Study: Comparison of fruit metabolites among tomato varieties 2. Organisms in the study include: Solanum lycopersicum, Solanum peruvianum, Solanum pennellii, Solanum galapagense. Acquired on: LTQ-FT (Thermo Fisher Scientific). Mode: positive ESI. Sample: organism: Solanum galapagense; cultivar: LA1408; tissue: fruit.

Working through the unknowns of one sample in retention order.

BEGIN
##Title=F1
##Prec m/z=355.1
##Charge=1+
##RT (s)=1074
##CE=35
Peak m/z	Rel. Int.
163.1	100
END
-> Ion formula C16H19O9+; adduct and structure open. A better scan would help confirm this.

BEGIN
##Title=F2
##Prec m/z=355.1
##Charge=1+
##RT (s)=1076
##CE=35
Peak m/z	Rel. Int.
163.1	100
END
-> Likely Chlorogenic Acid, O=C(C=Cc1ccc(O)c(O)c1)OC1CC(O)(C(=O)O)CC(O)C1O or a close isomer (C16H18O9, [M+H]+). A better scan would help confirm this.
Ranked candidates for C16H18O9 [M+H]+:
  Chlorogenic Acid, O=C(C=Cc1ccc(O)c(O)c1)OC1CC(O)(C(=O)O)CC(O)C1O, p=0.43
  Cryptochlorogenic acid, O=C(C=Cc1ccc(O)c(O)c1)OC1C(O)CC(O)(C(=O)O)CC1O, p=0.10
  1-Caffeoylquinic acid, O=C(C=Cc1ccc(O)c(O)c1)OC1(C(=O)O)CC(O)C(O)C(O)C1, p=0.08
  O=C(C=Cc1ccc(O)c(O)c1)OC1CC(O)C(C(=O)O)C(O)C1O, p=0.03
  O=C(C=Cc1ccc(O)c(O)c1)OC(=O)C1(O)CC(O)C(O)C(O)C1, p=0.03
  none of these, p=0.33

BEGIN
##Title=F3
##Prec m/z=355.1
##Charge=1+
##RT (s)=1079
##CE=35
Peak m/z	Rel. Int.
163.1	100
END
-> Likely Chlorogenic Acid, O=C(C=Cc1ccc(O)c(O)c1)OC1CC(O)(C(=O)O)CC(O)C1O or a close isomer (C16H18O9, [M+H]+). A better scan would help confirm this.
Ranked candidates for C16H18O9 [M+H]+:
  Chlorogenic Acid, O=C(C=Cc1ccc(O)c(O)c1)OC1CC(O)(C(=O)O)CC(O)C1O, p=0.43
  Cryptochlorogenic acid, O=C(C=Cc1ccc(O)c(O)c1)OC1C(O)CC(O)(C(=O)O)CC1O, p=0.10
  1-Caffeoylquinic acid, O=C(C=Cc1ccc(O)c(O)c1)OC1(C(=O)O)CC(O)C(O)C(O)C1, p=0.08
  O=C(C=Cc1ccc(O)c(O)c1)OC1CC(O)C(C(=O)O)C(O)C1O, p=0.03
  O=C(C=Cc1ccc(O)c(O)c1)OC(=O)C1(O)CC(O)C(O)C(O)C1, p=0.03
  none of these, p=0.33

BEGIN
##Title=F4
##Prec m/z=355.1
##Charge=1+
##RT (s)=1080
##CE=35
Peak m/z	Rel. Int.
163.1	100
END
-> Ion formula C16H19O9+; adduct and structure open. A better scan would help confirm this.

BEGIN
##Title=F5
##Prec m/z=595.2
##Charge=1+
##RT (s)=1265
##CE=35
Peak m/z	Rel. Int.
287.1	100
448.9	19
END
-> Tentative composition C27H31O15+. A better scan would help confirm this.

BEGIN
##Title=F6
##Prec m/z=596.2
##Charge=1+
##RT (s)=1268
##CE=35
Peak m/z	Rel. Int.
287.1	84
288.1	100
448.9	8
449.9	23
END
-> Tentative composition C27H31O15+. The selected precursor is its M+1 isotope peak.

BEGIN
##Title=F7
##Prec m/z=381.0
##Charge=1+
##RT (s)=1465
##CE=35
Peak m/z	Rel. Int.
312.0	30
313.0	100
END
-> Likely inorganic or metal-containing ion. A better scan would help confirm this.

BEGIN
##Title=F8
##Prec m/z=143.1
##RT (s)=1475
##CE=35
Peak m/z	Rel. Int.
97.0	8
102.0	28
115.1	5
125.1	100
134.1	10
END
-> Tentative composition C7H15N2O+.

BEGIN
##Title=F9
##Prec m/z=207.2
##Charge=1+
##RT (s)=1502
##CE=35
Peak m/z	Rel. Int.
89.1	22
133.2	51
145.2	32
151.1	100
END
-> Tentative composition C10H23O4+. A better scan would help confirm this.

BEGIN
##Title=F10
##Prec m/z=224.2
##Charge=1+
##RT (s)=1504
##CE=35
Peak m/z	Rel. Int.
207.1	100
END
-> Tentative composition C10H26NO4+. This ion alone may not settle the call.

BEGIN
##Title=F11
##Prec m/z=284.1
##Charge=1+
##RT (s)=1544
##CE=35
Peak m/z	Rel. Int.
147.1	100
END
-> Likely siloxane background ion. A better scan would help confirm this.

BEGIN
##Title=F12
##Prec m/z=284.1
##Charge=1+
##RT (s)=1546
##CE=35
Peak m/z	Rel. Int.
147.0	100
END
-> Likely siloxane background ion. A better scan would help confirm this.

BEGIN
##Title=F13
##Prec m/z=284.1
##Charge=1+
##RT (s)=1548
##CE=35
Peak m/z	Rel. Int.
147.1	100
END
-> Likely siloxane background ion. A better scan would help confirm this.

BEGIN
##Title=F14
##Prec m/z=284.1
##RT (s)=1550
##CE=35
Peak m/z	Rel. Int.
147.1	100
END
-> Likely siloxane background ion. A better scan would help confirm this.

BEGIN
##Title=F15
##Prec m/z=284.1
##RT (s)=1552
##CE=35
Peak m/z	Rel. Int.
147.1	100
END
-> Likely siloxane background ion.

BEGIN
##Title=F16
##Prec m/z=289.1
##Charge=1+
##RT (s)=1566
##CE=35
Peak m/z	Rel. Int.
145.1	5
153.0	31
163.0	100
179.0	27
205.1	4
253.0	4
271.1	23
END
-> Likely formula C15H12O6 ([M+H]+, ion C15H13O6+).

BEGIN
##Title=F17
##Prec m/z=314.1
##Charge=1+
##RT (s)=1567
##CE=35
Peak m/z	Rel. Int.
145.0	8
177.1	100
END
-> Tentative composition C18H20NO4+.

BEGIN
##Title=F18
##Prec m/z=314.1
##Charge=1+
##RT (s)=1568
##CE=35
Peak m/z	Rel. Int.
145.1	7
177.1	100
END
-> Tentative composition C18H20NO4+. A better scan would help confirm this.

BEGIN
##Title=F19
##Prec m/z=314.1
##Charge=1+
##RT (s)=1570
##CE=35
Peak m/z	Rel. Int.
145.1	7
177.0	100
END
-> Tentative composition C18H20NO4+. A better scan would help confirm this.

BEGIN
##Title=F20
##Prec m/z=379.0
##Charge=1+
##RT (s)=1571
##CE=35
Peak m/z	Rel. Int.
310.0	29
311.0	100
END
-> Likely inorganic or metal-containing ion. A better scan would help confirm this.

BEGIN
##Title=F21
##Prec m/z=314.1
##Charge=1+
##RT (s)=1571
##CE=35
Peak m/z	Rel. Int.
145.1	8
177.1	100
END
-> Tentative composition C18H20NO4+. A better scan would help confirm this.

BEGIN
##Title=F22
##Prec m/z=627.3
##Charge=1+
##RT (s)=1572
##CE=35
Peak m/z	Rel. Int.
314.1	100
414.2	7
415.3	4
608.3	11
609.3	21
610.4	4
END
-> Tentative composition C36H39N2O8+. This ion alone may not settle the call.

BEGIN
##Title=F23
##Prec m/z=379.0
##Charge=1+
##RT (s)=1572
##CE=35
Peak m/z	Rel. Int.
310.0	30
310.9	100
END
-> Likely inorganic or metal-containing ion. A better scan would help confirm this.

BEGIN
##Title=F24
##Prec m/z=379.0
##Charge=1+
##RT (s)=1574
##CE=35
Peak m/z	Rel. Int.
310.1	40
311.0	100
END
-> Likely inorganic or metal-containing ion. A better scan would help confirm this.

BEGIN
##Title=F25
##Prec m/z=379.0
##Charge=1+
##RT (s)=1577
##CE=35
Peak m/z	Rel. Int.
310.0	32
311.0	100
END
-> Likely inorganic or metal-containing ion. A better scan would help confirm this.
